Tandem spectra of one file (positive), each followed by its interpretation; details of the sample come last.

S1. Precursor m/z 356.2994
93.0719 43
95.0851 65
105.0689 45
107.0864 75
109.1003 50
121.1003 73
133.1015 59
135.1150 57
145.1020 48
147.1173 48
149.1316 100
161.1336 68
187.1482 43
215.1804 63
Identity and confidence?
Low-mass fragments fit 149.1316 C11H17+, 121.1003 C9H13+, 107.0864 C8H11+. Candidate ion formulas, none certain: C21H42NOS+ (62% of fragment height). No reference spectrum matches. Observed at 364 s.

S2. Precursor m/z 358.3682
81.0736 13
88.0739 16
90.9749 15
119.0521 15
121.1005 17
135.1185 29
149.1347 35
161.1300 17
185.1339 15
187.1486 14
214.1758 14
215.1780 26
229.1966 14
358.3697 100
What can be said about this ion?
Tentative composition C22H48NO2+. Much of the strong signal is not assigned to this ion. Observed at 375 s.

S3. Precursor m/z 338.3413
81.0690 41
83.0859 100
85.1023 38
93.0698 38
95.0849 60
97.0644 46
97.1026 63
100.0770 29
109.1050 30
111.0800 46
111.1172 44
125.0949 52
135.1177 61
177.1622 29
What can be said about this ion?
C22H44NO+; most likely C22H43NO as [M+H]+. No structure assigned. Class: Fatty Acyls. Observed at 379 s.

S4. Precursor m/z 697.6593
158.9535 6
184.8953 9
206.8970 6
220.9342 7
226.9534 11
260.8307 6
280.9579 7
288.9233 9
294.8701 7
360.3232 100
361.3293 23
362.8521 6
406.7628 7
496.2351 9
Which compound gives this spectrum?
Ion formula C44H86N2NaO2+; adduct and structure open. A better scan would help confirm this. Observed at 385 s.

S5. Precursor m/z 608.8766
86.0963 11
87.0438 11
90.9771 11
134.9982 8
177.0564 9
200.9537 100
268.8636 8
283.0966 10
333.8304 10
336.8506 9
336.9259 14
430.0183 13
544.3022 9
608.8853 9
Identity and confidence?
Likely inorganic or metal-containing ion. A better scan would help confirm this. Observed at 389 s.

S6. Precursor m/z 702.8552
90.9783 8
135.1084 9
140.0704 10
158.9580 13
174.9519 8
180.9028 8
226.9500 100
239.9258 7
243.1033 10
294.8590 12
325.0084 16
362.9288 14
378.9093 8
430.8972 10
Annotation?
Probably not a sample metabolite as such: salt cluster ion, C7H14O21P2Na9+. A better scan would help confirm this. Observed at 389 s.

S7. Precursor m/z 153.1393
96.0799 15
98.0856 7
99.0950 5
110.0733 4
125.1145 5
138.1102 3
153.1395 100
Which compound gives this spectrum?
Ion formula C9H17N2+; adduct and structure open. A better scan would help confirm this. Observed at 394 s.

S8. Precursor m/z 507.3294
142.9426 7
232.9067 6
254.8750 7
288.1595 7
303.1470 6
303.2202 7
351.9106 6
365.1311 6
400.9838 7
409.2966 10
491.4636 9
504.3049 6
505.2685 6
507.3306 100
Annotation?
Tentative composition C29H47O7+. A better scan would help confirm this. Observed at 397 s.

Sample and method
Sample origin: Bacteroides dorei
Mass spectrometer: maXis
Sample metadata: medium: reinforced clostridial medium with bile salts; strain: Bacteroides dorei CL02T12C06; material: bacterial culture; method: polar C18 reverse phase, positive ESI, maXis Q-ToF; time: 72 h anaerobic incubation; extract: methanol
Project: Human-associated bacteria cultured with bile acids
